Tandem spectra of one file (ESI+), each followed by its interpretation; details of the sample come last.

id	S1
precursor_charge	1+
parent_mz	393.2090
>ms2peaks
393.2089/999 [C16H34NaO9+ (precursor)]
155.0106/109
133.0857/42 [C6H13O3+]
128.9531/72
103.9315/29
ID: Tentatively Octaethylene glycol, OCCOCCOCCOCCOCCOCCOCCOCCO (C16H34O9, [M+Na]+). Another ion of the same compound would help confirm this. tR 3.2 min.

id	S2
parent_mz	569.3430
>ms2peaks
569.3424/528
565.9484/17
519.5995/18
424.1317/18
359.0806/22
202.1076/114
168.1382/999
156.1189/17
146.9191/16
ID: Low-mass fragments fit 168.1382 C10H18NO+. Ranked ion formulas (unconfirmed): C29H49N2O9+, score 0.09. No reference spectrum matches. tR 5.2 min.

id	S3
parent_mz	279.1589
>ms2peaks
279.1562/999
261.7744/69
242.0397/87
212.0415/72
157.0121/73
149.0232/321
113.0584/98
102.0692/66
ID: C16H23O4+; most likely C16H22O4 as [M+H]+. No structure assigned. tR 5.5 min.

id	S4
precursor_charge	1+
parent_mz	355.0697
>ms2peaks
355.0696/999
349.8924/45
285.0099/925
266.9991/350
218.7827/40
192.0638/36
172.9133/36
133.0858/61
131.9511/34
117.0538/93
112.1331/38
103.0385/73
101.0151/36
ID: Likely siloxane background ion. A better scan would help confirm this. tR 3.6 min.

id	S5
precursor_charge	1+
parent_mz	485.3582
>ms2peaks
485.3585/999 [C26H49N2O6+ (precursor)]
424.3040/6
385.2365/7
302.1959/113 [C15H28NO5+ (piece *OC(=O)CCC(=O)OC1CC(C)(C)N(CCO)C(C)(C)C1)]
184.1696/40 [C11H22NO+ (piece *C1CC(C)(C)N(CCO)C(C)(C)C1)]
133.0852/6
128.1071/10 [C7H14NO+]
123.1167/17 [C9H15+]
102.0911/176 [C5H12NO+]
ID: Likely CC1(C)CC(OC(=O)CCC(=O)OC2CC(C)(C)N(CCO)C(C)(C)C2)CC(C)(C)N1CCO (C26H48N2O6, [M+H]+). Likely class: Piperidines. tR 5.4 min.
Possible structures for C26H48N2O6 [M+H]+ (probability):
  CC1(C)CC(OC(=O)CCC(=O)OC2CC(C)(C)N(CCO)C(C)(C)C2)CC(C)(C)N1CCO: 0.71
  CCON1C(C)(C)CC(OC(=O)CCC(=O)OC2CC(C)(C)N(OCC)C(C)(C)C2)CC1(C)C: 0.04
  other: 0.25

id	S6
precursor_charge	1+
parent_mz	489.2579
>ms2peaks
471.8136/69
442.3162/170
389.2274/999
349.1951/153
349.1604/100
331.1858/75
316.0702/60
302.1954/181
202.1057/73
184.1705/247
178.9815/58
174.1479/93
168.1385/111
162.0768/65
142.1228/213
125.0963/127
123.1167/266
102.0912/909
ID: Low-mass fragments fit 168.1385 C10H18NO+, 142.1228 C8H16NO+, 125.0963 C8H13O+, 123.1167 C9H15+, 102.0912 C5H12NO+. No formula scored well. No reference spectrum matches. tR 6.0 min.

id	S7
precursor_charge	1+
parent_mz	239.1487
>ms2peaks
239.1509/265 [C10H23O6+ (precursor)]
221.0935/177
151.0973/91
149.1629/63
149.1546/62
140.8913/74
133.0858/999 [C6H13O3+ (piece *CCOCCOCCO)]
125.8599/62
123.0558/92
101.0348/84
99.1108/83
96.0453/78
ID: Likely pentaethylene glycol, OCCOCCOCCOCCOCCO (C10H22O6, [M+H]+). Likely class: Organooxygen compounds. A better scan would help confirm this. tR 3.3 min.
Possible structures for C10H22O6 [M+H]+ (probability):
  pentaethylene glycol, OCCOCCOCCOCCOCCO: 0.78
  other: 0.22

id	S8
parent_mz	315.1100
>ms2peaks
216.1230/868 [C10H18NO4+ (loss of C4H2ClN)]
176.0911/999 [C7H14NO4+]
169.9101/376
123.1178/618
ID: Ion formula probably C14H20ClN2O4+. tR 4.8 min.

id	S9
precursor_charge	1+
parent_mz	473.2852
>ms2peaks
473.2855/999 [C23H41N2O8+ (precursor)]
426.2841/65
374.3957/8
373.1964/141 [C17H29N2O7+]
343.1792/9
333.1658/51 [C14H25N2O7+]
302.1968/33 [C15H28NO5+]
272.1865/10
184.1696/81 [C11H22NO+]
163.9409/8
155.9580/8
128.1069/40 [C7H14NO+]
125.0963/56 [C8H13O+]
123.1168/113 [C9H15+]
107.0850/32 [C8H11+]
102.0911/734 [C5H12NO+]
ID: Ion formula probably C23H41N2O8+. tR 5.4 min.

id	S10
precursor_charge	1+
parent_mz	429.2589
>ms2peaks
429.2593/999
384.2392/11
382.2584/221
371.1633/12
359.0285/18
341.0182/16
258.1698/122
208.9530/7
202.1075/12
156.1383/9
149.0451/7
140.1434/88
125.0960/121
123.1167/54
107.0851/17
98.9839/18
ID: Ranked ion formulas (unconfirmed): C21H37N2O7+, score 0.55. Top candidate: [M+H]+ of C21H36N2O7. Assuming C21H37N2O7+: fragments: 384.2392 C20H34NO6+, 258.1698 C13H24NO4+, 202.1075 C9H16NO4+, 156.1383 C9H18NO+, 140.1434 C9H18N+, 125.0960 C8H13O+, 123.1167 C9H15+, 107.0851 C8H11+. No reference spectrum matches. tR 4.9 min.

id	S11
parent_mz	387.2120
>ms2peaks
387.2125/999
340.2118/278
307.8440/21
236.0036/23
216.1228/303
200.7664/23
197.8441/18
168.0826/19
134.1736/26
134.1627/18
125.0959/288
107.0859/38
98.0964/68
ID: Low-mass fragments fit 125.0959 C8H13O+, 107.0859 C8H11+, 98.0964 C6H12N+. Ranked ion formulas (unconfirmed): C18H31N2O7+, score 0.44. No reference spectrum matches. tR 4.6 min.

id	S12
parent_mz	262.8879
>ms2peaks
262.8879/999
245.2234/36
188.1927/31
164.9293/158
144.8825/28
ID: Likely inorganic or metal-containing ion. tR 0.2 min.

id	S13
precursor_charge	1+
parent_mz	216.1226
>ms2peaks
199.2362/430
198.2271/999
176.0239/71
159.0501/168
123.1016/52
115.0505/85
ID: Ion formula probably C10H18NO4+. Some main peaks are unassigned, so the spectrum may be mixed. tR 4.9 min.

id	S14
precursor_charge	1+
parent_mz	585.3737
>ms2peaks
585.3746/999 [C30H53N2O9+ (precursor)]
485.3585/19 [C26H49N2O6+]
485.2858/72 [C24H41N2O8+]
467.3484/28 [C26H47N2O5+]
445.2549/15 [C21H37N2O8+]
402.2114/26 [C19H32NO8+]
385.2697/121 [C20H37N2O5+]
302.1962/41 [C15H28NO5+]
285.1809/13 [C14H25N2O4+]
284.1855/246 [C15H26NO4+]
245.1494/5
228.1229/7
202.1075/130 [C9H16NO4+]
184.1696/194 [C11H22NO+]
166.1590/11 [C11H20N+]
128.1074/6
123.1168/30 [C9H15+]
102.0912/97 [C5H12NO+]
ID: Ion formula probably C30H53N2O9+. tR 4.0 min.

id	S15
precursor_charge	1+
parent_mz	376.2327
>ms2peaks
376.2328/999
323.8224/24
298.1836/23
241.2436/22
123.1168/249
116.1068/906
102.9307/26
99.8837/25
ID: Low-mass fragments fit 123.1168 C9H15+, 116.1068 C6H14NO+. Ranked ion formulas (unconfirmed): C18H34NO7+, score 0.43. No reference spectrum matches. tR 5.1 min.

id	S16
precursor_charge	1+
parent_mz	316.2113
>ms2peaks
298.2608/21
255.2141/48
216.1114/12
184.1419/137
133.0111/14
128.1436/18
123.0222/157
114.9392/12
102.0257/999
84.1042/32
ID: Ion formula C16H30NO5+; adduct and structure open. A better scan would help confirm this. Some main peaks are unassigned, so the spectrum may be mixed. tR 4.6 min.

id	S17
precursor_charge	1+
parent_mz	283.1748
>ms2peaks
283.1729/101 [C12H27O7+ (precursor)]
239.1489/45 [C10H23O6+ (loss of C2H4O)]
195.1223/51 [C8H19O5+ (piece *OCCOCCOCCOCCO)]
177.1118/171 [C8H17O4+ (piece *CCOCCOCCOCCO)]
151.0964/20
133.0858/999 [C6H13O3+ (piece *CCOCCOCCO)]
104.9921/26
ID: Likely Hexaethylene glycol, OCCOCCOCCOCCOCCOCCO (C12H26O7, [M+H]+). Likely class: Organooxygen compounds. tR 3.1 min.
Possible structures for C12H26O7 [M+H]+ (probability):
  Hexaethylene glycol, OCCOCCOCCOCCOCCOCCO: 0.84
  other: 0.16

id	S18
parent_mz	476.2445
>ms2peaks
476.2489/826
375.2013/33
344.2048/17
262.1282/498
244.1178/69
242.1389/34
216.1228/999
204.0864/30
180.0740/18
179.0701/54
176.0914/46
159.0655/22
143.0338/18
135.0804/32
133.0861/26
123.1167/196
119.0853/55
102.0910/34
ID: Low-mass fragments fit 123.1167 C9H15+, 119.0853 C9H11+. No formula scored well. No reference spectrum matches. tR 5.8 min.

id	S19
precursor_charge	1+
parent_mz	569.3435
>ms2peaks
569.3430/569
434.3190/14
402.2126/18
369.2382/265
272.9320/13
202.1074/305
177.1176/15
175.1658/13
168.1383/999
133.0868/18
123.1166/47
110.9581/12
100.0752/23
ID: Low-mass fragments fit 168.1383 C10H18NO+. Ranked ion formulas (unconfirmed): C29H49N2O9+, score 0.20. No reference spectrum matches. tR 4.1 min.

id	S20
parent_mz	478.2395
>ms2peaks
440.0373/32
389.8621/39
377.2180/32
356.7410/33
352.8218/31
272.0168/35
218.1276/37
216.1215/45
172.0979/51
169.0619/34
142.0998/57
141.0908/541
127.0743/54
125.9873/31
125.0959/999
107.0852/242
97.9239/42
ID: Low-mass fragments fit 141.0908 C8H13O2+, 125.0959 C8H13O+, 107.0852 C8H11+. No formula scored well. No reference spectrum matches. tR 5.6 min.

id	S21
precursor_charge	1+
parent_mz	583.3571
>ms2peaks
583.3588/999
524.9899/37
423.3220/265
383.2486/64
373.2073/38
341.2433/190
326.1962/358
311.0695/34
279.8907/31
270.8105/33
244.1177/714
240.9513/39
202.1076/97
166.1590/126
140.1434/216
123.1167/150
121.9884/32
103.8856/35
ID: Ranked ion formulas (unconfirmed): C30H51N2O9+, score 0.53. Assuming C30H51N2O9+: fragment formulas: 423.3220 C24H43N2O4+, 341.2433 C18H33N2O4+, 326.1962 C17H28NO5+, 244.1177 C11H18NO5+, 202.1076 C9H16NO4+, 166.1590 C11H20N+, 140.1434 C9H18N+, 123.1167 C9H15+. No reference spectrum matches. tR 5.6 min.

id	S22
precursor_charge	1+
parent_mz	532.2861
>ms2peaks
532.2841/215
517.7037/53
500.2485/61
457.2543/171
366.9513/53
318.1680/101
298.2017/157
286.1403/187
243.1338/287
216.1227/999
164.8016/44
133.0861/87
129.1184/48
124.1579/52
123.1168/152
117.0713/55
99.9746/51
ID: Mass differences fit C2H5NO2 to 457.2543. Low-mass fragments fit 133.0861 C6H13O3+, 123.1168 C9H15+. No formula scored well. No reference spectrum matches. tR 6.2 min.

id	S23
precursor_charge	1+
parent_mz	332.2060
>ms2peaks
332.2066/999 [C16H30NO6+ (precursor)]
301.1625/27
276.1460/17
273.8114/16
257.8105/17
256.1541/65 [C13H22NO4+ (loss of C3H8O2)]
232.1179/347 [C10H18NO5+]
192.0867/76 [C7H14NO5+]
174.1488/327 [C9H20NO2+]
159.0653/236 [C7H11O4+]
156.1391/24
142.1227/894 [C8H16NO+]
124.9092/18
124.1121/70 [C8H14N+]
123.1162/64 [C9H15+]
118.0861/151 [C5H12NO2+]
115.0387/103 [C5H7O3+]
100.0754/86 [C5H10NO+]
ID: Ion formula probably C16H30NO6+. tR 5.9 min.

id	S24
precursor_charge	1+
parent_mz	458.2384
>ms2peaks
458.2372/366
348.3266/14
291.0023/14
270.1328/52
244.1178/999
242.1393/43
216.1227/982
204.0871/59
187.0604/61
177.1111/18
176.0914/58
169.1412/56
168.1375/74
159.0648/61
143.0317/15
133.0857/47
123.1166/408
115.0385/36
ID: Ranked ion formulas (unconfirmed): C22H36NO9+, score 0.67. Assuming C22H36NO9+: fragments: 270.1328 C13H20NO5+, 244.1178 C11H18NO5+, 242.1393 C12H20NO4+, 216.1227 C10H18NO4+, 204.0871 C8H14NO5+, 187.0604 C8H11O5+, 176.0914 C7H14NO4+, 168.1375 C10H18NO+, 159.0648 C7H11O4+, 133.0857 C6H13O3+, 123.1166 C9H15+. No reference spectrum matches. tR 6.0 min.

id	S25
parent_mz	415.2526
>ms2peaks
355.0674/24
342.1015/20
294.3048/23
281.0142/33
221.1376/40 [C10H21O5+ (piece *CCOCCOCCOCCOCCO)]
216.1234/76
202.1084/47
191.0599/20
177.1120/261 [C8H17O4+ (piece *CCOCCOCCOCCO)]
155.0971/28
134.0892/50
133.0858/999 [C6H13O3+ (piece *CCOCCOCCO)]
131.0707/40
124.0809/44
123.1168/136 [C9H15+]
119.8735/21
117.0544/84 [C5H9O3+]
102.0675/76
ID: Likely Nonaethylene glycol, OCCOCCOCCOCCOCCOCCOCCOCCOCCO (C18H38O10, [M+H]+). tR 3.8 min.
Possible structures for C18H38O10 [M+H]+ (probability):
  Nonaethylene glycol, OCCOCCOCCOCCOCCOCCOCCOCCOCCO: 0.77
  COCOCOCCCOCOCCCOCOCCCOCCOCCO: 0.06
  other: 0.17

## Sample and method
Organism: Papio anubis
Instrument: LTQ Orbitrap Velos (Thermo Scientific)
Material: fetal cardiac tissue
Data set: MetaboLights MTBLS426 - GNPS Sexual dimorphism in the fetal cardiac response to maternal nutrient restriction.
